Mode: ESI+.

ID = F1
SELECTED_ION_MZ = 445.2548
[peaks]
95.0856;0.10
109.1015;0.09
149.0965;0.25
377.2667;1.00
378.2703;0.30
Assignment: By mass alone: 149.0965 C10H13O+, 109.1015 C8H13+, 95.0856 C7H11+. Candidate ion formulas, none certain: C21H37N2O8+ 0.22.

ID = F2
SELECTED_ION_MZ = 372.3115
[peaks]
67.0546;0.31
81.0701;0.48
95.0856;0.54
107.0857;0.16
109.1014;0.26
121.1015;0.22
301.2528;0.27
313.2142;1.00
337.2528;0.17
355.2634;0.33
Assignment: Likely formula C21H38O4 ([M+NH4]+, ion C21H42NO4+).
Peak assignments: m/z 301.2528 C21H33O+ (H9NO3 lost); m/z 121.1015 C9H13+; m/z 109.1014 C8H13+; m/z 107.0857 C8H11+; m/z 95.0856 C7H11+; m/z 81.0701 C6H9+; m/z 67.0546 C5H7+
Possible structures for C21H38O4 [M+NH4]+ (probability): Rioprostil, CCCCC(C)(O)CC=CC1C(O)CC(=O)C1CCCCCCCO, p=0.17; CCC1CC(C(O)C=CC2C(O)CC(O)C2CCCCCCCO)C1, p=0.05; CCCCCC(O)C=CC1CCC(O)C1CCCCCC(C)C(=O)O, p=0.04; other, p=0.74

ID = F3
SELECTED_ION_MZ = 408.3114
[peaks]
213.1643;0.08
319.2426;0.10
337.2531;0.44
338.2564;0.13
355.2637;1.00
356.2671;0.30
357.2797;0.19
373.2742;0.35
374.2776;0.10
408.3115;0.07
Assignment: Tentatively 7alpha-hydroxy-3-oxo-5beta-cholan-24-oate, CC(CCC(=O)O)C1CCC2C3C(O)CC4CC(=O)CCC4(C)C3CCC12C or a related isomer (C24H38O4, [M+NH4]+).
Peak assignments: m/z 408.3115 precursor; m/z 373.2742 C24H37O3+ (H2O + NH3 lost); m/z 355.2637 C24H35O2+ (2 H2O + NH3 lost); m/z 337.2531 C24H33O+ (H9NO3 lost); m/z 319.2426 C24H31+ (H11NO4 lost); m/z 213.1643 C16H21+ (C8H21NO4 lost)
Possible structures for C24H38O4 [M+NH4]+ (probability): 7alpha-hydroxy-3-oxo-5beta-cholan-24-oate, CC(CCC(=O)O)C1CCC2C3C(O)CC4CC(=O)CCC4(C)C3CCC12C, p=0.42; 12alpha-hydroxy-3-oxo-5beta-cholan-24-oate, CC(CCC(=O)O)C1CCC2C3CCC4CC(=O)CCC4(C)C3CC(O)C12C, p=0.24; 3beta-Hydroxy-11-oxo-5beta-cholan-24-oic Acid, CC(CCC(=O)O)C1CCC2C3CCC4CC(O)CCC4(C)C3C(=O)CC12C, p=0.06; CC(CCC(=O)O)C1CCC2C3CC(=O)C4CC(O)CCC4(C)C3CCC12C, p=0.05; other, p=0.23

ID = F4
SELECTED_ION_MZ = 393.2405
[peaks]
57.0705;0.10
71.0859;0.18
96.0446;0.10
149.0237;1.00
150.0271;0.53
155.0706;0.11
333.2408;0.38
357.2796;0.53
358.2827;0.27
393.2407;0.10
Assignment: Composition C21H38KO4+; not identified further. Another ion of the same compound would help confirm this.

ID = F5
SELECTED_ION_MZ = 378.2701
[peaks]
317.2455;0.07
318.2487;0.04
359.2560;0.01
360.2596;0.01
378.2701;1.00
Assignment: Composition C21H38NaO4+; not identified further. The selected precursor is its M+1 isotope peak.

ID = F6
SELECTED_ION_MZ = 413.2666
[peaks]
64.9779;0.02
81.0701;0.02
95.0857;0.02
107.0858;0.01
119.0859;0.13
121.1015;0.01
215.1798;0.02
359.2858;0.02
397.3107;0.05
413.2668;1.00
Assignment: Tentatively 7alpha-hydroxy-3-oxo-5beta-cholan-24-oate, CC(CCC(=O)O)C1CCC2C3C(O)CC4CC(=O)CCC4(C)C3CCC12C or a related isomer (C24H38O4, [M+Na]+).
Peak assignments: m/z 413.2668 precursor; m/z 215.1798 C16H23+ (C8H15NaO4 lost); m/z 121.1015 C9H13+; m/z 119.0859 C9H11+; m/z 107.0858 C8H11+; m/z 95.0857 C7H11+; m/z 81.0701 C6H9+
Possible structures for C24H38O4 [M+Na]+ (probability): 7alpha-hydroxy-3-oxo-5beta-cholan-24-oate, CC(CCC(=O)O)C1CCC2C3C(O)CC4CC(=O)CCC4(C)C3CCC12C, p=0.42; 12alpha-hydroxy-3-oxo-5beta-cholan-24-oate, CC(CCC(=O)O)C1CCC2C3CCC4CC(=O)CCC4(C)C3CC(O)C12C, p=0.07; CC(CCC(=O)O)C1CCC2C3CC(=O)C4CC(O)CCC4(C)C3CCC12C, p=0.06; other, p=0.45

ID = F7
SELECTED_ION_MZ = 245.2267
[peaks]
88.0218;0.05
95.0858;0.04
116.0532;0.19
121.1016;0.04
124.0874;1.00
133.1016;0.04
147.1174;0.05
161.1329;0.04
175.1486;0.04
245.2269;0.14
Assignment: Composition C18H29+; not identified further. Some main peaks are unassigned, so the spectrum may be mixed.

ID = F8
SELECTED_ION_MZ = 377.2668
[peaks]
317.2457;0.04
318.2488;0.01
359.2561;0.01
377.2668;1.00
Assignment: Likely formula C21H38O4 ([M+Na]+, ion C21H38NaO4+).
Peak assignments: m/z 377.2668 precursor; m/z 359.2561 C21H36NaO3+ (H2O lost); m/z 317.2457 C19H34NaO2+ (C2H4O2 lost)
Possible structures for C21H38O4 [M+Na]+ (probability): Methyl acetyl ricinoleate, CCCCCCC(CC=CCCCCCCCC(=O)OC)OC(C)=O, p=0.48; Rioprostil, CCCCC(C)(O)CC=CC1C(O)CC(=O)C1CCCCCCCO, p=0.04; other, p=0.48
